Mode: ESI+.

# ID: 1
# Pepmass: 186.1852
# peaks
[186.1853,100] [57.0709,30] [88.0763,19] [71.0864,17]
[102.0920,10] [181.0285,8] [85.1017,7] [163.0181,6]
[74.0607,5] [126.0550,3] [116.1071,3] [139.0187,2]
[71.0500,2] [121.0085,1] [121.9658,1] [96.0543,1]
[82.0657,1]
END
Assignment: [M+H]+ of C11H23NO; a weak lead is undecanamide, CCCCCCCCCCC(N)=O or something close to it. (p = 0.69). Collision energy 27.5.
Possible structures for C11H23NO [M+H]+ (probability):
undecanamide, CCCCCCCCCCC(N)=O (0.69)
something else (0.31)
Annotated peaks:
186.1853 C11H24NO+ precursor
116.1071 C6H14NO+
102.0920 C5H12NO+
88.0763 C4H10NO+
85.1017 C6H13+
74.0607 C3H8NO+
71.0864 C5H11+
71.0500 C4H7O+
57.0709 C4H9+

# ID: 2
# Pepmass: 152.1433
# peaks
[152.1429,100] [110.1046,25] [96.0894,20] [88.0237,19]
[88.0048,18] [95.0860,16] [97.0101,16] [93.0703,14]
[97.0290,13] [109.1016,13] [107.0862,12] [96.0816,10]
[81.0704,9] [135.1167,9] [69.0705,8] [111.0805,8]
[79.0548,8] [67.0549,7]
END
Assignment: Composition C10H18N+; not identified further. Collision energy 27.5.

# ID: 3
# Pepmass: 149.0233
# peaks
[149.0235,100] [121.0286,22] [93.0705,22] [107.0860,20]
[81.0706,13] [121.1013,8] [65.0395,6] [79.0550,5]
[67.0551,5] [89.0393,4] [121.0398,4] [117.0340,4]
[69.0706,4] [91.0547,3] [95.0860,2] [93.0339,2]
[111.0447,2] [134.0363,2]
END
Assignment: Composition C8H5O3+; not identified further. Collision energy 27.5.

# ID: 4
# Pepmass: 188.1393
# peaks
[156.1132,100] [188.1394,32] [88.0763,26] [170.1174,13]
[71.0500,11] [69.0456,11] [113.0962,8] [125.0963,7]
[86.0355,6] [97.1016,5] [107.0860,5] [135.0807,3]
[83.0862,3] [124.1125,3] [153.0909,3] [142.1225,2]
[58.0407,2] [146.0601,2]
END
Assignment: Likely formula C8H17N3O2 ([M+H]+, ion C8H18N3O2+). (p = 0.75). Collision energy 27.5.
Annotated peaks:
188.1394 C8H18N3O2+ precursor
156.1132 C7H14N3O+
113.0962 C7H13O+
97.1016 C7H13+
88.0763 C4H10NO+
71.0500 C4H7O+
69.0456 C3H5N2+

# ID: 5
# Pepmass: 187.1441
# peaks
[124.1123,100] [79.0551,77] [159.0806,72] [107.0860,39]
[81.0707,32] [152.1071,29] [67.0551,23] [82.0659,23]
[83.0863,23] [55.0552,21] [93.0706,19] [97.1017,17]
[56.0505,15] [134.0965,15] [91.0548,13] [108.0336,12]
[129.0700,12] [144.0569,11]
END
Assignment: Likely formula C9H15NO2 ([M+NH4]+, ion C9H19N2O2+). (p = 0.83). Collision energy 27.5.
Annotated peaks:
152.1071 C9H14NO+
134.0965 C9H12N+
124.1123 C8H14N+
107.0860 C8H11+
97.1017 C7H13+
93.0706 C7H9+
91.0548 C7H7+
83.0863 C6H11+
82.0659 C5H8N+
81.0707 C6H9+
79.0551 C6H7+
67.0551 C5H7+
56.0505 C3H6N+
55.0552 C4H7+

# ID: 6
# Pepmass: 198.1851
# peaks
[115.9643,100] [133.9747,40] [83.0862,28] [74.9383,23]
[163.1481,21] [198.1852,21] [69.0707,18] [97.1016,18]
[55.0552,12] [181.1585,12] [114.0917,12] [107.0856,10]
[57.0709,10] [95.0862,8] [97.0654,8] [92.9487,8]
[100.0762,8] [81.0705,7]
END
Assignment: Best ion formula, uncertain: C12H24NO+. Much of the strong signal is not assigned to this ion. Collision energy 27.5.

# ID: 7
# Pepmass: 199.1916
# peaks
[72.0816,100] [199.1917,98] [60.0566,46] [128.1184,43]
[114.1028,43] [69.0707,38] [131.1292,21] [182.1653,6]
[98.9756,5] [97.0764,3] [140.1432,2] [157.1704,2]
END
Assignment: [M+H]+ of C10H22N4; best candidate, uncertain: 1-(4-aminobutyl)-2-(3-methylbut-2-enyl)guanidine, CC(C)=CCNC(=N)NCCCCN. (p = 0.53). Collision energy 27.5.
Possible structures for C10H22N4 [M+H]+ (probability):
1-(4-aminobutyl)-2-(3-methylbut-2-enyl)guanidine, CC(C)=CCNC(=N)NCCCCN (0.53)
C=CC(C)(C)NC(=N)NCCCCN (in silico) (0.04)
something else (0.43)
Annotated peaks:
199.1917 C10H23N4+ precursor
182.1653 C10H20N3+
131.1292 C5H15N4+
128.1184 C6H14N3+
114.1028 C5H12N3+
72.0816 C4H10N+
69.0707 C5H9+

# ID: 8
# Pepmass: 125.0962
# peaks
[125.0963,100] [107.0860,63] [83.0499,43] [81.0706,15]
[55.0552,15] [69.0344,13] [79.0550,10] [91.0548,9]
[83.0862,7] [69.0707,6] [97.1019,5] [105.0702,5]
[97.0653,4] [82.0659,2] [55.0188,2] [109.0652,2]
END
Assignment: Likely formula C8H12O ([M+H]+, ion C8H13O+). (p = 0.77). Collision energy 27.5.
Possible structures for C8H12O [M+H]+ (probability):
2,4-dimethylcyclohex-2-en-1-one, CC1=CC(C)CCC1=O (0.11)
3,4-dimethylcyclohex-2-en-1-one, CC1=CC(=O)CCC1C (0.07)
1-(5-methylcyclopenten-1-yl)ethanone, CC(=O)C1=CCCC1C (0.03)
2,3-Dimethyl-2-cyclohexen-1-one, CC1=C(C)C(=O)CCC1 (0.03)
something else (0.76)
Annotated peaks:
125.0963 C8H13O+ precursor
107.0860 C8H11+
97.1019 C7H13+
97.0653 C6H9O+
91.0548 C7H7+
83.0862 C6H11+
83.0499 C5H7O+
81.0706 C6H9+
79.0550 C6H7+
69.0707 C5H9+
69.0344 C4H5O+
55.0552 C4H7+

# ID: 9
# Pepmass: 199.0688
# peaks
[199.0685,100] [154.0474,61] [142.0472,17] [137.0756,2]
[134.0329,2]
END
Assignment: Best ion formula, uncertain: C6H12N2NaO4+. (p = 0.52). Collision energy 27.5.
Annotated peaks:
199.0685 C6H12N2NaO4+ precursor
154.0474 C5H9NNaO3+
142.0472 C4H9NNaO3+

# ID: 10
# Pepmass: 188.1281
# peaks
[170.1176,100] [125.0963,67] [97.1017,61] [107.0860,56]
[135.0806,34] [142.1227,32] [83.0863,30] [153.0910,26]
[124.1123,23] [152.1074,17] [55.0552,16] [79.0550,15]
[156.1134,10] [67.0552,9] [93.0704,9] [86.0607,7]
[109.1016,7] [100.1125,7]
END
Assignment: [M+H]+ of C9H17NO3; best candidate, uncertain: 9-amino-9-oxononanoic acid, NC(=O)CCCCCCCC(=O)O. (p = 0.53). Collision energy 27.5.
Possible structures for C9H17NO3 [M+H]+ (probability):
9-amino-9-oxononanoic acid, NC(=O)CCCCCCCC(=O)O (0.53)
8-amino-7-oxononanoic acid, CC(N)C(=O)CCCCCC(=O)O (0.07)
8-amino-2-methyl-8-oxooctanoic acid, CC(CCCCCC(N)=O)C(=O)O (0.05)
something else (0.35)
Annotated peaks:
170.1176 C9H16NO2+
153.0910 C9H13O2+
152.1074 C9H14NO+
142.1227 C8H16NO+
135.0806 C9H11O+
125.0963 C8H13O+
124.1123 C8H14N+
109.1016 C8H13+
107.0860 C8H11+
100.1125 C6H14N+
97.1017 C7H13+
93.0704 C7H9+
86.0607 C4H8NO+
83.0863 C6H11+
79.0550 C6H7+
67.0552 C5H7+
55.0552 C4H7+

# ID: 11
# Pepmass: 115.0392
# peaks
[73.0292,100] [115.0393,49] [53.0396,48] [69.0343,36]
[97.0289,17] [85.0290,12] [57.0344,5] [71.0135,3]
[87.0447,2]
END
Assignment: Likely formula C5H6O3 ([M+H]+, ion C5H7O3+). (p = 0.75). Collision energy 27.5.
Annotated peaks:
115.0393 C5H7O3+ precursor
97.0289 C5H5O2+
85.0290 C4H5O2+
73.0292 C3H5O2+
69.0343 C4H5O+
57.0344 C3H5O+
53.0396 C4H5+

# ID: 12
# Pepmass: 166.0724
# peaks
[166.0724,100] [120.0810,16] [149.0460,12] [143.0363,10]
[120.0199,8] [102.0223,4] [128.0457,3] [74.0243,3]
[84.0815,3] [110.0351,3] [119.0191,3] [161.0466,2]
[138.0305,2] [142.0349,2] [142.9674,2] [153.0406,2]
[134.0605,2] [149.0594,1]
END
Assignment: Best ion formula, uncertain: C6H8N5O+. Collision energy 27.5.

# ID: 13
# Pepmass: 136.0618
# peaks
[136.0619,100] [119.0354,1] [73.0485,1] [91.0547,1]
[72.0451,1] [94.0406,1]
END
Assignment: Composition C5H6N5+; not identified further. Collision energy 27.5.

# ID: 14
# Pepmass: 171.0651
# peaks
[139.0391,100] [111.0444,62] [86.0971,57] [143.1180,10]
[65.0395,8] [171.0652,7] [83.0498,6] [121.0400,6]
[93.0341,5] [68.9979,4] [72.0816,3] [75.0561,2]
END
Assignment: Neutral losses: CH4O to 139.0391, C2H4O2 to 111.0444. Low-mass fragments fit 139.0391 C7H7O3+, 111.0444 C6H7O2+, 93.0341 C6H5O+, 83.0498 C5H7O+. Collision energy 27.5.

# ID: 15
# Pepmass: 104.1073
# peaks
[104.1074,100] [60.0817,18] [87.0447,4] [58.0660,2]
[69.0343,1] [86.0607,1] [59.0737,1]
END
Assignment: Unassigned. Collision energy 27.5.

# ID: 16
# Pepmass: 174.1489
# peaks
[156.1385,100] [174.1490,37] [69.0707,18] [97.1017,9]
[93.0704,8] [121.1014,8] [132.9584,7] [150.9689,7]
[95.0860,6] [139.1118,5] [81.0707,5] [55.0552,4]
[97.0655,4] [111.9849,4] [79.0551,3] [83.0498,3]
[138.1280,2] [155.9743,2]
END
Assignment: [M+H]+ of C9H19NO2; best candidate, uncertain: 9-aminononanoic acid, NCCCCCCCCC(=O)O. (p = 0.66). Collision energy 27.5.
Possible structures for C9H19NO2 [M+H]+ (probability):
9-aminononanoic acid, NCCCCCCCCC(=O)O (0.66)
something else (0.34)
Annotated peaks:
174.1490 C9H20NO2+ precursor
156.1385 C9H18NO+
139.1118 C9H15O+
121.1014 C9H13+
97.1017 C7H13+
97.0655 C6H9O+
95.0860 C7H11+
93.0704 C7H9+
81.0707 C6H9+
69.0707 C5H9+
55.0552 C4H7+

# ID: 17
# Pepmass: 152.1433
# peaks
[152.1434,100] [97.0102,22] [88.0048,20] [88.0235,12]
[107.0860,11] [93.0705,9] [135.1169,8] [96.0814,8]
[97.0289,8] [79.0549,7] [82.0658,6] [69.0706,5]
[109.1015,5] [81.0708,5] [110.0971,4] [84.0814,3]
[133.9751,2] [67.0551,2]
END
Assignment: Composition C10H18N+; not identified further. (p = 0.99). Collision energy 27.5.
Annotated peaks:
152.1434 C10H18N+ precursor
135.1169 C10H15+
110.0971 C7H12N+
109.1015 C8H13+
107.0860 C8H11+
96.0814 C6H10N+
93.0705 C7H9+
84.0814 C5H10N+
82.0658 C5H8N+
81.0708 C6H9+
79.0549 C6H7+
69.0706 C5H9+
67.0551 C5H7+

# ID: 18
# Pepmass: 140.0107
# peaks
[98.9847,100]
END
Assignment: Composition C2H7NO4P+; not identified further. (p = 0.99). Collision energy 27.5.
Annotated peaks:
98.9847 H4O4P+

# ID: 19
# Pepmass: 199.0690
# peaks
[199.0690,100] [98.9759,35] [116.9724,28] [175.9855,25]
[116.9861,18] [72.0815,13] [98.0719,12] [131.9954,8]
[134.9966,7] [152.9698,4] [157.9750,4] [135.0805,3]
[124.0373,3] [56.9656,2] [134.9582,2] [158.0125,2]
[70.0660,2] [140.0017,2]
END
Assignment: Unassigned. Collision energy 27.5.

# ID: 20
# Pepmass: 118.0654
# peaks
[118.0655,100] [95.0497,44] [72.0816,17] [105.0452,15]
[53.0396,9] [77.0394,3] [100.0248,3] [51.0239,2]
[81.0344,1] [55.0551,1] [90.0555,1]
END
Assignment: Unassigned. Collision energy 27.5.

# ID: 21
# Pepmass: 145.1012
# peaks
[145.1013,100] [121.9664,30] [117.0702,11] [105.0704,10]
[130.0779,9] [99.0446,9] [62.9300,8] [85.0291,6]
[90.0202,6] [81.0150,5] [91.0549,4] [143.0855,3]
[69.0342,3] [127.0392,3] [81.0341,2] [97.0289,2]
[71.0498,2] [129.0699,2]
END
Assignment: Best ion formula, uncertain: C11H13+. This spectrum alone may not be enough to confirm it. Collision energy 27.5.

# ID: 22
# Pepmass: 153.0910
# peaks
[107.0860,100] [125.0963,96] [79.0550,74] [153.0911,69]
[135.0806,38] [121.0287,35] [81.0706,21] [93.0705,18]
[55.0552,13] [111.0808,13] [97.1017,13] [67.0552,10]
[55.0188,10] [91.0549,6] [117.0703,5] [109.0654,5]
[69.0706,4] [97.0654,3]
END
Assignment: Likely formula C9H12O2 ([M+H]+, ion C9H13O2+). (p = 0.74). Collision energy 27.5.
Possible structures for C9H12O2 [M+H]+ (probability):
2-Propenyl 2,4-hexadienoate, C=CCOC(=O)C=CC=CC (0.07)
[(2Z,4Z)-hepta-2,4,6-trienyl] acetate, C=CC=CC=CCOC(C)=O (0.04)
something else (0.89)
Annotated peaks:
153.0911 C9H13O2+ precursor
135.0806 C9H11O+
125.0963 C8H13O+
117.0703 C9H9+
111.0808 C7H11O+
109.0654 C7H9O+
107.0860 C8H11+
97.1017 C7H13+
93.0705 C7H9+
91.0549 C7H7+
81.0706 C6H9+
79.0550 C6H7+
69.0706 C5H9+
67.0552 C5H7+
55.0552 C4H7+
55.0188 C3H3O+

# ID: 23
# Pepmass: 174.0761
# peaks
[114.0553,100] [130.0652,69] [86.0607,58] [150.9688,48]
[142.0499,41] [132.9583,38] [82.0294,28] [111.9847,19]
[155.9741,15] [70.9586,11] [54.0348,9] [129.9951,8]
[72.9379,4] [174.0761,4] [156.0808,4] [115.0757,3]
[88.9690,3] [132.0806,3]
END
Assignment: Likely formula C7H11NO4 ([M+H]+, ion C7H12NO4+). (p = 0.75). Collision energy 27.5.
Possible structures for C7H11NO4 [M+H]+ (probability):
dimethyl 2-iminopentanedioate, COC(=O)CCC(=N)C(=O)OC (0.17)
something else (0.83)
Annotated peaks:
174.0761 C7H12NO4+ precursor
142.0499 C6H8NO3+
114.0553 C5H8NO2+
86.0607 C4H8NO+
82.0294 C4H4NO+
54.0348 C3H4N+

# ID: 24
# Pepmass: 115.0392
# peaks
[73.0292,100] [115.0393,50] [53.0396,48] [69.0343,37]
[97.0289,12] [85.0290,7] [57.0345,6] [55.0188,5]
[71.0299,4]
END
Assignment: Likely formula C5H6O3 ([M+H]+, ion C5H7O3+). (p = 0.75). Collision energy 27.5.
Annotated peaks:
115.0393 C5H7O3+ precursor
97.0289 C5H5O2+
85.0290 C4H5O2+
73.0292 C3H5O2+
69.0343 C4H5O+
57.0345 C3H5O+
55.0188 C3H3O+
53.0396 C4H5+

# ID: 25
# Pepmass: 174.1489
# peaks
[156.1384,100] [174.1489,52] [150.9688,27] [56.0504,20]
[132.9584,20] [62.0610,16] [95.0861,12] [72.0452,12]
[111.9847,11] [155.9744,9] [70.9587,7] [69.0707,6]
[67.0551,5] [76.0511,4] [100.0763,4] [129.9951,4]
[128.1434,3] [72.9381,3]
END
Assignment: Likely formula C9H19NO2 ([M+H]+, ion C9H20NO2+). (p = 0.84). Collision energy 27.5.
Annotated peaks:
174.1489 C9H20NO2+ precursor
156.1384 C9H18NO+
100.0763 C5H10NO+
95.0861 C7H11+
72.0452 C3H6NO+
69.0707 C5H9+
67.0551 C5H7+
62.0610 C2H8NO+
56.0504 C3H6N+

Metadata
Organism listed for the study: Astragalus membranaceus
Mass spectrometer: Q Exactive
Data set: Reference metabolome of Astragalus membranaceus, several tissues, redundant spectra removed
